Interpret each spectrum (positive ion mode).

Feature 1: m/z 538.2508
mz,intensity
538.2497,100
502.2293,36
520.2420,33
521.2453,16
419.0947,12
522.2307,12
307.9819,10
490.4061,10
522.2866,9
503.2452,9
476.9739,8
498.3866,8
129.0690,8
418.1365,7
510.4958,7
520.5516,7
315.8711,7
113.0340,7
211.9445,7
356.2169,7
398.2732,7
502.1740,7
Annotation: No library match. Formula: undetermined. Neutral losses: H2O to 520.2420, 2 H2O to 502.2293. Retention time: 6.6 min.

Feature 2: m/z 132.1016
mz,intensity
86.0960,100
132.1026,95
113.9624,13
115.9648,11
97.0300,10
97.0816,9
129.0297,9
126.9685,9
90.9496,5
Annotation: Tentatively Leucine, CC(C)CC(N)C(=O)O or a related isomer (C6H13NO2, [M+H]+). This scan alone may not settle the call. Estimated probability 0.55. Retention time: 6.7 min.
Peak formulas, by exact mass: 132.1026 C6H14NO2+ (precursor); 86.0960 C5H12N+ (CH2O2 lost)
Ranked candidates for C6H13NO2 [M+H]+: Leucine, CC(C)CC(N)C(=O)O: 0.55; Isoleucine, CCC(C)C(N)C(=O)O: 0.06; other: 0.39

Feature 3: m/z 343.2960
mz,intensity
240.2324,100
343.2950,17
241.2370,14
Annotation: Composition C19H39N2O3+; not identified further. Likely class: Carboxylic acids and derivatives. This scan alone may not settle the call. Estimated probability 0.98. Retention time: 6.8 min.
Peak formulas, by exact mass: 343.2950 C19H39N2O3+ (precursor); 240.2324 C15H30NO+

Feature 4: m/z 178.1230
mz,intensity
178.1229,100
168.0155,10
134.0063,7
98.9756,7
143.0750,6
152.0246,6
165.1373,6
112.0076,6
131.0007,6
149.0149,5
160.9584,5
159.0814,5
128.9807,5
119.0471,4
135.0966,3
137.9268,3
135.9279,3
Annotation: Tentative composition C11H16NO+. This scan alone may not settle the call. Retention time: 6.8 min.

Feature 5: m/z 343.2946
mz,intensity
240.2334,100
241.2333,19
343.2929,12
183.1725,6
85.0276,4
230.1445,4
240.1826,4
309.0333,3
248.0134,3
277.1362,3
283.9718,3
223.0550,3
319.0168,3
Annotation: Composition C19H39N2O3+; not identified further. This scan alone may not settle the call. Estimated probability 0.98. Retention time: 6.8 min.
Peak formulas, by exact mass: 343.2929 C19H39N2O3+ (precursor); 240.2334 C15H30NO+; 183.1725 C12H23O+; 85.0276 C4H5O2+

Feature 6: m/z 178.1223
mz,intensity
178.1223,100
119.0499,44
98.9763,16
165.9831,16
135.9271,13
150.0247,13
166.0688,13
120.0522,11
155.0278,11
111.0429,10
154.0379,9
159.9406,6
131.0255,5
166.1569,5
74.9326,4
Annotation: Tentative composition C11H16NO+. Retention time: 6.9 min.

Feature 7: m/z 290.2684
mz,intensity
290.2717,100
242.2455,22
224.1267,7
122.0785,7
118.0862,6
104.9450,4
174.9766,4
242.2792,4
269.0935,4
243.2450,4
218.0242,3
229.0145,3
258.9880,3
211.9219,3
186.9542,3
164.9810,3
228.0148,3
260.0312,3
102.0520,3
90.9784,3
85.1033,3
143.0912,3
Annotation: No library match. Formula: undetermined. Retention time: 6.9 min.

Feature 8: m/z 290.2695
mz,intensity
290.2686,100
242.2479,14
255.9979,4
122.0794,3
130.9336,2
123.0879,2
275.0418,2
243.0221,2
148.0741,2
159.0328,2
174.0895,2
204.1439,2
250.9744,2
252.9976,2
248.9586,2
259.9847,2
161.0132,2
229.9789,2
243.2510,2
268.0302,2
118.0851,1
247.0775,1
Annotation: Tentative composition C16H36NO3+. Retention time: 6.9 min.

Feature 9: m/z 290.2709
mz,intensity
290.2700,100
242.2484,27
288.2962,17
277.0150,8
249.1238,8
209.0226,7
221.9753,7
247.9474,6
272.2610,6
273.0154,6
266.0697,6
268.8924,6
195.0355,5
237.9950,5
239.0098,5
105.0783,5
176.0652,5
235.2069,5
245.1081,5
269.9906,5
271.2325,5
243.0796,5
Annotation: Tentative composition C16H36NO3+. This scan alone may not settle the call. Retention time: 6.9 min.

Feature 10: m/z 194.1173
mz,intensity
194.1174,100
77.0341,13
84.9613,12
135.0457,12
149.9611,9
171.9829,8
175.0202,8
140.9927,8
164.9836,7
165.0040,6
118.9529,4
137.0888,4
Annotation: Tentative composition C11H16NO2+. Retention time: 6.9 min.

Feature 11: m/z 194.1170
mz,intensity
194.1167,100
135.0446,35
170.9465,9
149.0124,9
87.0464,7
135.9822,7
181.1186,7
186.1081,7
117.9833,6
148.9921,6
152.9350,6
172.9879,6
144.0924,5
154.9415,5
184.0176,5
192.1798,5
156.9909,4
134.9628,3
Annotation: Tentative composition C11H16NO2+. Retention time: 7.0 min.

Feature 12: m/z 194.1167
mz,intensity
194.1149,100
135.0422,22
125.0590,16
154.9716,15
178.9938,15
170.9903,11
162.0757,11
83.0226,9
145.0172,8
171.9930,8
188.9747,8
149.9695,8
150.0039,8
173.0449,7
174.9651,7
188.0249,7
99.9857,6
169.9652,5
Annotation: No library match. Formula: undetermined. Neutral losses: C3H9N to 135.0422. Retention time: 7.0 min.

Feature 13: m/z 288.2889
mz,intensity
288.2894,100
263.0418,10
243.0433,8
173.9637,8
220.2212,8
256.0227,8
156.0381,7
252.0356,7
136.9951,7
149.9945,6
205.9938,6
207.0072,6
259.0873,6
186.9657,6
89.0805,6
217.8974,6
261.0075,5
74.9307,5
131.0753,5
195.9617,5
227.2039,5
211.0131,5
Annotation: Composition C17H38NO2+; not identified further. This scan alone may not settle the call. Retention time: 7.1 min.

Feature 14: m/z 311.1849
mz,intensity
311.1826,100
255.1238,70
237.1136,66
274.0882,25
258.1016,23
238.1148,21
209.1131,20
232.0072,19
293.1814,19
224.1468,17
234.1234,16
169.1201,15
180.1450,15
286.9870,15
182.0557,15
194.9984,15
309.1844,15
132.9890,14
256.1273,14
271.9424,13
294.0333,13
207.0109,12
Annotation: Tentative composition C17H27O5+. This scan alone may not settle the call. Some main peaks are unassigned, so the spectrum may be mixed. Retention time: 7.1 min.

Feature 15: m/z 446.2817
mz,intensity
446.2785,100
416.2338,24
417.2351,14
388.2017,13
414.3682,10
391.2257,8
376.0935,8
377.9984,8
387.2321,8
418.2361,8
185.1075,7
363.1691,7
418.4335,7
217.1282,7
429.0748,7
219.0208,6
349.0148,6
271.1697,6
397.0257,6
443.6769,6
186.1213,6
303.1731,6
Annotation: Tentative composition C28H36N3O2+. This scan alone may not settle the call. Retention time: 7.2 min.

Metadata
MS platform: maXis
Sample: run type: pooled QC
Data set: CalTech murine model autism study
MassIVE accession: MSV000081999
